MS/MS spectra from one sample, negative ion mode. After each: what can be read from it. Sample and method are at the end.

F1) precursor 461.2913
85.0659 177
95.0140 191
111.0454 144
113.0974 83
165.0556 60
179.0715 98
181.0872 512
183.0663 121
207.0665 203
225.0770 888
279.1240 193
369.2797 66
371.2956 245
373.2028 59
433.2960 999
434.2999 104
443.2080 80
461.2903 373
Tentative composition C27H41O6-. (p = 0.69). Collision energy 27.5.
Annotated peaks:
- 85.0659 C5H9O-
- 95.0140 C5H3O2-
- 111.0454 C6H7O2-
- 113.0974 C7H13O-
- 165.0556 C9H9O3-
- 179.0715 C10H11O3-
- 181.0872 C10H13O3-
- 183.0663 C9H11O4-
- 207.0665 C11H11O4-
- 225.0770 C11H13O5-
- 279.1240 C15H19O5-
- 369.2797 C25H37O2-
- 371.2956 C25H39O2-
- 373.2028 C22H29O5-
- 433.2960 C26H41O5-
- 461.2903 C27H41O6- precursor

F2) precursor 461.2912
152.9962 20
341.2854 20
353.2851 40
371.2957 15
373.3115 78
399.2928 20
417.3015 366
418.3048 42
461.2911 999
Likely formula C27H42O6 ([M-H]-, ion C27H41O6-). (p = 0.83). Collision energy 27.5.
Chance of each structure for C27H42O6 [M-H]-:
- CCC1C(O)C2C3CCC(C(C)CC(C(=O)O)C(=O)O)C3(C)CCC2C2(C)CCC(=O)CC12 (0.17)
- not listed (0.83)
Annotated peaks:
- 341.2854 C24H37O-
- 353.2851 C25H37O-
- 371.2957 C25H39O2-
- 373.3115 C25H41O2-
- 417.3015 C26H41O4-
- 461.2911 C27H41O6- precursor

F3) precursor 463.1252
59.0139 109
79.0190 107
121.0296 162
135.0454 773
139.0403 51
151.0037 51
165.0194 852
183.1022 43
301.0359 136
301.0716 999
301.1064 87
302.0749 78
Tentatively COc1cc(O)c2c(c1)OC(c1ccc(O)c(OC3OC(CO)C(O)C(O)C3O)c1)CC2=O or a related isomer (C22H24O11, [M-H]-). (p = 0.52). Collision energy 27.5.
Annotated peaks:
- 59.0139 C2H3O2-
- 79.0190 C5H3O-
- 121.0296 C7H5O2-
- 135.0454 C8H7O2-
- 139.0403 C7H7O3-
- 165.0194 C8H5O4-
- 183.1022 C10H15O3-
- 301.0359 C15H9O7-
- 301.0716 C16H13O6-

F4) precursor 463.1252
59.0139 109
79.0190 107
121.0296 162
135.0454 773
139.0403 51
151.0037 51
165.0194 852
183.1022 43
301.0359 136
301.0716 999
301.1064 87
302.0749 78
Tentatively COc1cc(O)c2c(c1)OC(c1ccc(O)c(OC3OC(CO)C(O)C(O)C3O)c1)CC2=O or a related isomer (C22H24O11, [M-H]-). (p = 0.52). Collision energy 27.5.
Annotated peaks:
- 59.0139 C2H3O2-
- 79.0190 C5H3O-
- 121.0296 C7H5O2-
- 135.0454 C8H7O2-
- 139.0403 C7H7O3-
- 165.0194 C8H5O4-
- 183.1022 C10H15O3-
- 301.0359 C15H9O7-
- 301.0716 C16H13O6-

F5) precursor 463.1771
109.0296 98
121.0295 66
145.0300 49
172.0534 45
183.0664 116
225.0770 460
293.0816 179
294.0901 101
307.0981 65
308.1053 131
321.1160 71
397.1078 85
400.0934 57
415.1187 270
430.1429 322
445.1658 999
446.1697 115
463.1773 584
Tentative composition C27H27O7-. (p = 0.58). Collision energy 27.5.
Annotated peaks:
- 109.0296 C6H5O2-
- 121.0295 C7H5O2-
- 145.0300 C9H5O2-
- 183.0664 C9H11O4-
- 225.0770 C11H13O5-
- 293.0816 C18H13O4-
- 294.0901 C18H14O4-•
- 307.0981 C19H15O4-
- 308.1053 C19H16O4-•
- 397.1078 C25H17O5-
- 415.1187 C25H19O6-
- 430.1429 C26H22O6-•
- 445.1658 C27H25O6-
- 463.1773 C27H27O7- precursor

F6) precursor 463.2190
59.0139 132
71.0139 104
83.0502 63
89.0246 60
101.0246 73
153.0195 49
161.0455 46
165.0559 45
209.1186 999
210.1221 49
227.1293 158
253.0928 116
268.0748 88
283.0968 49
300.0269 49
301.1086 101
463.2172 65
Likely formula C21H36O11 ([M-H]-, ion C21H35O11-). (p = 0.82). Collision energy 27.5.
Annotated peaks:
- 59.0139 C2H3O2-
- 71.0139 C3H3O2-
- 83.0502 C5H7O-
- 89.0246 C3H5O3-
- 101.0246 C4H5O3-
- 153.0195 C7H5O4-
- 161.0455 C6H9O5-
- 165.0559 C9H9O3-
- 209.1186 C12H17O3-
- 227.1293 C12H19O4-
- 253.0928 C9H17O8-
- 463.2172 C21H35O11- precursor

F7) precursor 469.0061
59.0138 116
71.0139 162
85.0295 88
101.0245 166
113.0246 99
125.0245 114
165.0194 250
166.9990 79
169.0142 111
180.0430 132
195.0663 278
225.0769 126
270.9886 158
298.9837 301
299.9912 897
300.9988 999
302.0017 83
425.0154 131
Likely formula C21H10O13 ([M-H]-, ion C21H9O13-). (p = 1.00). Collision energy 27.5.
Chance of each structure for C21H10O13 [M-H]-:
- Valoneic acid dilactone, O=C(O)c1cc(O)c(O)c(O)c1Oc1cc2c(=O)oc3c(O)c(O)cc4c(=O)oc(c1O)c2c34 (0.18)
- O=C(O)c1cc(Oc2cc3c(=O)oc4c(O)c(O)cc5c(=O)oc(c2O)c3c45)c(O)c(O)c1O (0.03)
- not listed (0.79)

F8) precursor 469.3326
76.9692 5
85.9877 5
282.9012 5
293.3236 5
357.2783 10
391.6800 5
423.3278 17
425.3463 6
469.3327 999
Ion formula C30H45O4-; adduct and structure open. Collision energy 27.5.

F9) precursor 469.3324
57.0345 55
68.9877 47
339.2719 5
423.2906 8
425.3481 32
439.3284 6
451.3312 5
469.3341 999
Ion formula C30H45O4-; adduct and structure open. Collision energy 27.5.

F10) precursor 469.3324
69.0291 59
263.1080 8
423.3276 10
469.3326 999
Ion formula C30H45O4-; adduct and structure open. Collision energy 27.5.

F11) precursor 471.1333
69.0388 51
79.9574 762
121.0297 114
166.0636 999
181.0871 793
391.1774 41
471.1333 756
Tentative composition C21H27O10S-. (p = 0.68). Collision energy 27.5.
Chance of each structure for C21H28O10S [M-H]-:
- COc1cc(CCCO)ccc1OC(CO)C(OC)c1ccc(OS(=O)(=O)O)c(OC)c1 (in silico) (0.12)
- not listed (0.88)
Annotated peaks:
- 121.0297 C7H5O2-
- 166.0636 C9H10O3-•
- 181.0871 C10H13O3-
- 391.1774 C21H27O7-
- 471.1333 C21H27O10S- precursor

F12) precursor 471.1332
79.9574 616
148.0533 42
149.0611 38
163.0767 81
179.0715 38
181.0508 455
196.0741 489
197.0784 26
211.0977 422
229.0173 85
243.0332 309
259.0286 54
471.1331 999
Tentative formulas, best first: C21H27O10S- (score 0.61, explains 93%). If right, neutral C21H28O10S, [M-H]-. Under C21H27O10S-: fragment formulas: 259.0286 C10H11O6S-, 243.0332 C10H11O5S-, 229.0173 C9H9O5S-, 211.0977 C11H15O4-, 181.0508 C9H9O4-, 179.0715 C10H11O3-, 163.0767 C10H11O2-, 149.0611 C9H9O2-. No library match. Collision energy 27.5.

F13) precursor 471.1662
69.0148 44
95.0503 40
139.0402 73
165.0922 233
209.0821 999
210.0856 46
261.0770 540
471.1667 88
Tentative composition C25H27O9-. (p = 0.83). Collision energy 27.5.
Annotated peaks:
- 95.0503 C6H7O-
- 139.0402 C7H7O3-
- 165.0922 C10H13O2-
- 209.0821 C11H13O4-
- 261.0770 C14H13O5-
- 471.1667 C25H27O9- precursor

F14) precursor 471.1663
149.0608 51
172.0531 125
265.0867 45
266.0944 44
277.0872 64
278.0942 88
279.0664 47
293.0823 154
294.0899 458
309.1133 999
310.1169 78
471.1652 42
Likely formula C25H28O9 ([M-H]-, ion C25H27O9-). (p = 0.84). Collision energy 27.5.
Annotated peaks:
- 149.0608 C9H9O2-
- 172.0531 C11H8O2-•
- 265.0867 C17H13O3-
- 277.0872 C18H13O3-
- 279.0664 C17H11O4-
- 293.0823 C18H13O4-
- 294.0899 C18H14O4-•
- 309.1133 C19H17O4-
- 471.1652 C25H27O9- precursor

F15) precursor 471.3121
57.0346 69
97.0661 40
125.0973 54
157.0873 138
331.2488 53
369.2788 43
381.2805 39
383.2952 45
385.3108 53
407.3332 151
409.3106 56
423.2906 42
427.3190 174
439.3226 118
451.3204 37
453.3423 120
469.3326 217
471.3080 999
Low-mass fragments fit 157.0873 C8H13O3-, 125.0973 C8H13O-, 97.0661 C6H9O-, 57.0346 C3H5O-. No confident formula. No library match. Collision energy 27.5.

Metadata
Organism listed for the study: Callistemon rigidus
Acquired on: Q Exactive
Title: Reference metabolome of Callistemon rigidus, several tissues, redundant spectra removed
